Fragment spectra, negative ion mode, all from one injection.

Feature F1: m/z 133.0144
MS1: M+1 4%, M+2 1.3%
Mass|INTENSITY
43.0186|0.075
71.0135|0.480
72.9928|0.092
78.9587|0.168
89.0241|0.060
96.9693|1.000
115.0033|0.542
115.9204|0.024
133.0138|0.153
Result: Likely Malic acid, O=C(O)CC(O)C(=O)O (C4H6O5, [M-H]-). Retention time: 1.5 min. CE 20.

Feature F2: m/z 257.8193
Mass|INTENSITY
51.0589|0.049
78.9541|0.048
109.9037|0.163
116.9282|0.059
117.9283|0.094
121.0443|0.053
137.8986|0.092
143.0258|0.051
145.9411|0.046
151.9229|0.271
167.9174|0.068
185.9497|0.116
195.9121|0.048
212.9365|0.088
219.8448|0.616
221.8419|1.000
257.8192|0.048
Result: Reads as inorganic or metal-containing ion. (p = 0.65). Retention time: 2.3 min. CE 20.

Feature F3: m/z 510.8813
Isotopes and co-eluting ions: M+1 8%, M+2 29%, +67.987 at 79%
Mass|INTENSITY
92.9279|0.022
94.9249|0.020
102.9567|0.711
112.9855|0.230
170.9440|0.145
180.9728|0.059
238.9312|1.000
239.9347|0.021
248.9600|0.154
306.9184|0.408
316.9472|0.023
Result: Reads as inorganic or metal-containing ion. (p = 0.80). Retention time: 1.1 min. CE 20.

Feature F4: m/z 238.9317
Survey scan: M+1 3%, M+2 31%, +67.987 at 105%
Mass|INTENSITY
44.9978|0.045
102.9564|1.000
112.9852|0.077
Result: Reads as inorganic or metal-containing ion. (p = 0.65). Retention time: 1.1 min. CE 20.

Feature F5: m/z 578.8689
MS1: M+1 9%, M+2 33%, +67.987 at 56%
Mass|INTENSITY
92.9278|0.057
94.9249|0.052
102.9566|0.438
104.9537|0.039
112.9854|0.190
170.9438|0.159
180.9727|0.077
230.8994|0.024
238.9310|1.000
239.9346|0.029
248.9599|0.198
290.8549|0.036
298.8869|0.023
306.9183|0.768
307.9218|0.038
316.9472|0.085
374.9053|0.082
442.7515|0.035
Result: Reads as inorganic or metal-containing ion. (p = 0.80). Retention time: 1.1 min. CE 20.

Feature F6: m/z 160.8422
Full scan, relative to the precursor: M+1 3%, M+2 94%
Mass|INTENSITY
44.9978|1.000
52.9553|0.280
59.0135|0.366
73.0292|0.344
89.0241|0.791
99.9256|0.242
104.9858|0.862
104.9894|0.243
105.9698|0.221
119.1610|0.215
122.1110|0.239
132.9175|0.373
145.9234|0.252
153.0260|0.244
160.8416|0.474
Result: No confident formula. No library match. Retention time: 3.0 min. CE 35.

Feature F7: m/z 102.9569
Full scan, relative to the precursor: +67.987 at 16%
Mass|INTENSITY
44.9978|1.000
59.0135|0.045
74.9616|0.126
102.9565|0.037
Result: Reads as salt cluster ion (CHO2ClNa-). (p = 0.97). Retention time: 1.1 min. CE 20.

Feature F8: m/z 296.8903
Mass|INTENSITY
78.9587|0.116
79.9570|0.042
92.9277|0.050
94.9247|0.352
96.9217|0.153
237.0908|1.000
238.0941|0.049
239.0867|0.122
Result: Reads as inorganic or metal-containing ion. (p = 0.80) The spectrum may be mixed. Retention time: 1.1 min. CE 35.

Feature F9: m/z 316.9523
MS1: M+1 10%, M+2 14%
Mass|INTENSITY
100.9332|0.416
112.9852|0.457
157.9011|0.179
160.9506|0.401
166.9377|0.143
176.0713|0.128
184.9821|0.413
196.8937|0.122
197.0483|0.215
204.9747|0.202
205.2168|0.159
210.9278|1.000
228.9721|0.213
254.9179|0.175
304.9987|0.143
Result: Reads as inorganic or metal-containing ion. (p = 0.65). Retention time: 1.8 min. CE 20.

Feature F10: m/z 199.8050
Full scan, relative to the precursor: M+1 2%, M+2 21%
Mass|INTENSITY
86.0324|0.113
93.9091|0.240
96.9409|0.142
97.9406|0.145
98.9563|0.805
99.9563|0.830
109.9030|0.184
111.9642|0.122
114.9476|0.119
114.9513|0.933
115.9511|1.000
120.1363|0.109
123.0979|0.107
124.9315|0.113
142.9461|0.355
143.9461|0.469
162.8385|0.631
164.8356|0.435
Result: Reads as inorganic or metal-containing ion. (p = 0.80). Retention time: 3.8 min. CE 35.

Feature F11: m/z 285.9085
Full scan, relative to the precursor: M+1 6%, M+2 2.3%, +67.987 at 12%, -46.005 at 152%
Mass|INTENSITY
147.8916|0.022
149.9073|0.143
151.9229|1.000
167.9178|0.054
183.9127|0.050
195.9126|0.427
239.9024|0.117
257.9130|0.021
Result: Reads as inorganic or metal-containing ion. (p = 0.80). Retention time: 0.7 min. CE 20.

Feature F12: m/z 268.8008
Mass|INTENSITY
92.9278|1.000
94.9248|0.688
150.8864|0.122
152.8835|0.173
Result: Reads as inorganic or metal-containing ion. (p = 0.80). Retention time: 1.1 min. CE 20.

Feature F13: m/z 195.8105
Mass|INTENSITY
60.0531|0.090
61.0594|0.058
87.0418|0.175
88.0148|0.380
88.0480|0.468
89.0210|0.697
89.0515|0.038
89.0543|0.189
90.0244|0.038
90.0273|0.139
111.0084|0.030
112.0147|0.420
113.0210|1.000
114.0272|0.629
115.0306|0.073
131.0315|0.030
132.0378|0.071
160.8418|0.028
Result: Reads as inorganic or metal-containing ion. This scan alone may not settle the call. (p = 0.78) The spectrum may be mixed. Retention time: 1.8 min. CE 20.

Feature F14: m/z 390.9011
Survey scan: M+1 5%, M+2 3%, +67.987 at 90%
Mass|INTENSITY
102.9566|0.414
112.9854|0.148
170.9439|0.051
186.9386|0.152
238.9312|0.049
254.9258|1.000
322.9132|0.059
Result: Reads as inorganic or metal-containing ion. (p = 0.80). Retention time: 1.1 min. CE 20.

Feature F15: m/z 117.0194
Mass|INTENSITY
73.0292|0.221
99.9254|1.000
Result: Likely formula C4H6O4 ([M-H]-, ion C4H5O4-). Some main peaks are unassigned, so the spectrum may be mixed. The spectrum may be mixed. Retention time: 2.3 min. CE 35.

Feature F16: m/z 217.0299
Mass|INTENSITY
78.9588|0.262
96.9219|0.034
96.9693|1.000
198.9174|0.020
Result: Reads as inorganic or metal-containing ion. (p = 0.80) The spectrum may be mixed. Retention time: 1.2 min. CE 20.

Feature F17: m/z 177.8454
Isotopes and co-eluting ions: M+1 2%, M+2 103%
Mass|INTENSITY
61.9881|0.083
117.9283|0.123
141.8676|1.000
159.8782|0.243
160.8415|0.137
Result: Reads as inorganic or metal-containing ion. (p = 0.80). Retention time: 1.4 min. CE 35.

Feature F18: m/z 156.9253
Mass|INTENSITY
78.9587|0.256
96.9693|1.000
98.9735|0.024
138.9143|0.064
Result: Reads as inorganic or metal-containing ion. (p = 0.80). Retention time: 1.2 min. CE 20.

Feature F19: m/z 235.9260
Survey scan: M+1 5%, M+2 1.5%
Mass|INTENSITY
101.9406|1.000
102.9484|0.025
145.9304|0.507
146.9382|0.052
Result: Reads as inorganic or metal-containing ion. (p = 0.80). Retention time: 0.8 min. CE 20.

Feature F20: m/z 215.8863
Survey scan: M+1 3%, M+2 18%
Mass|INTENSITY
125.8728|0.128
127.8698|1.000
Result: Reads as inorganic or metal-containing ion. This scan alone may not settle the call. (p = 0.78). Retention time: 1.7 min. CE 20.

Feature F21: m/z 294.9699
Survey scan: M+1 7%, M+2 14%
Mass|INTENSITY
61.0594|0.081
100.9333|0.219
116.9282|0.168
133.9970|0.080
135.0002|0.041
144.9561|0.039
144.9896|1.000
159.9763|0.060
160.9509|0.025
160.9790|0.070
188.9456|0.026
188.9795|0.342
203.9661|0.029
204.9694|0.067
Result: Reads as inorganic or metal-containing ion. (p = 0.80). Retention time: 1.8 min. CE 20.

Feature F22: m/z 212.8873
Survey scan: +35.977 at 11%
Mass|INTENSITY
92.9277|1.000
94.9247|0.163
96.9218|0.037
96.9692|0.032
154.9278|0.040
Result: Reads as inorganic or metal-containing ion. (p = 0.80). Retention time: 1.3 min. CE 20.

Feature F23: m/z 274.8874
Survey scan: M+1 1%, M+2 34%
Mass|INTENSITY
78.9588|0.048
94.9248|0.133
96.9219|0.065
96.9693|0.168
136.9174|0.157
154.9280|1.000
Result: Reads as inorganic or metal-containing ion. (p = 0.80). Retention time: 1.2 min. CE 20.

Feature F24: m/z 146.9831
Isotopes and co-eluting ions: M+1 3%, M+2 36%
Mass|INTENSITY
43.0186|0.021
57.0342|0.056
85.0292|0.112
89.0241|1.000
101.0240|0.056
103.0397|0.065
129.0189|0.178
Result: No confident formula. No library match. Retention time: 1.7 min. CE 20.

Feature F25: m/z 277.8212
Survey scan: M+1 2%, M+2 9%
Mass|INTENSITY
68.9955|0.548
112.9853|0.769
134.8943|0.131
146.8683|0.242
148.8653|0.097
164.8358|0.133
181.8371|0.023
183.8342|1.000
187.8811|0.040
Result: Reads as inorganic or metal-containing ion. (p = 0.80). Retention time: 1.9 min. CE 35.

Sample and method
Organism or sample type: Homo sapiens
Acquired on: Thermo Orbitrap Fusion Lumos Tribrid
Preparation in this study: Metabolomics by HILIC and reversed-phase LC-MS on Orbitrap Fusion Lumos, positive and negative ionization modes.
Treatment: untreated control
Material: CAR-T cells
Method: reversed-phase negative mode
Health: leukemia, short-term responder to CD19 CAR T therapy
This injection: outcome: Short term responders
Title: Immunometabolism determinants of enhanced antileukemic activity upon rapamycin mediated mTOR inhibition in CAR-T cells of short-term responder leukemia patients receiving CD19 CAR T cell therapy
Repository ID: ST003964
